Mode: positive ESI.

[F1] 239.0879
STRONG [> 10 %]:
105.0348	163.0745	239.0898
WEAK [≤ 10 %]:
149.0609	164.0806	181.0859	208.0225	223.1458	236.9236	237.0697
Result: Formula candidates: C12H15O5+ 0.14. Observed at 1.0 min.

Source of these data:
Source given for the study: environmental samples
Acquired on: maXis
Study design: Soil swabs were collected near human cadavers placed outdoors at three facilities across four seasons to follow metabolite changes during decomposition. Blank swabs and solvent blanks were included.
Method: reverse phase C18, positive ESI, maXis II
Material: soil swab near human cadaver
Treatment: cadaver decomposition
Setting: temperate forest facility
Project: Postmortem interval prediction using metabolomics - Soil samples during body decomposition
